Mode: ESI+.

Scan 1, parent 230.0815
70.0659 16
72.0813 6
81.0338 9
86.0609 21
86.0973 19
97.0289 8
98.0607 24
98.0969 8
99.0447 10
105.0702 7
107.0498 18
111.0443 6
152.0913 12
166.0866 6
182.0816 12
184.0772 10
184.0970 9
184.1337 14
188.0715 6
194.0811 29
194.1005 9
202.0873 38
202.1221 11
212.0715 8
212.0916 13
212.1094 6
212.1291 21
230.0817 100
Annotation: The ion is C13H12NO3+. Eluted at 541 s.

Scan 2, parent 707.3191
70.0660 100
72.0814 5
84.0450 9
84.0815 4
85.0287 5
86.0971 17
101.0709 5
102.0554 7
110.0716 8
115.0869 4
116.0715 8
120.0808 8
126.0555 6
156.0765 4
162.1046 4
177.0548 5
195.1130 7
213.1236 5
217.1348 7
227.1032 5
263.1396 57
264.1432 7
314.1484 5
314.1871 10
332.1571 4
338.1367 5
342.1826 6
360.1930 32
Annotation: Low-mass fragments fit 126.0555 C6H8NO2+, 116.0715 C5H10NO2+, 110.0716 C5H8N3+, 102.0554 C4H8NO2+, 86.0971 C5H12N+, 85.0287 C4H5O2+, 84.0450 C4H6NO+, 72.0814 C4H10N+, 70.0660 C4H8N+. Commonly read as 86.0971 (leucine or isoleucine immonium), 70.0660 (proline immonium), though other structures fit. Eluted at 541 s.

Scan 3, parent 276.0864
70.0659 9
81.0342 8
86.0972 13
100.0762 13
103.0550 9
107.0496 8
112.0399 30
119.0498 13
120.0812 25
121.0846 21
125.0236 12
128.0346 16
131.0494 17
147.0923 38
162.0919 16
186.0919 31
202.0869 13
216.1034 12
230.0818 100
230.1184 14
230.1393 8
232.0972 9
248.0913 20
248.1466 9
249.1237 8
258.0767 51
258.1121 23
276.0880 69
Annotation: Likely formula C14H13NO5 ([M+H]+, ion C14H14NO5+). Eluted at 541 s.
Annotated peaks: 276.0880: C14H14NO5+ precursor; 258.0767: C14H12NO4+; 232.0972: C13H14NO3+; 230.0818: C13H12NO3+; 202.0869: C12H12NO2+; 186.0919: C12H12NO+; 162.0919: C10H12NO+; 131.0494: C9H7O+; 128.0346: C5H6NO3+; 125.0236: C6H5O3+; 120.0812: C8H10N+; 119.0498: C8H7O+; 112.0399: C5H6NO2+; 107.0496: C7H7O+; 103.0550: C8H7+; 81.0342: C5H5O+; 70.0659: C4H8N+

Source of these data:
Source given for the study: cereal vinegar sediment (food)
MS platform: Q Exactive HF-X
Method: positive mode, HSS T3, Q Exactive HF-X
Extract: 80% methanol
Material: cereal vinegar sediment
Dataset: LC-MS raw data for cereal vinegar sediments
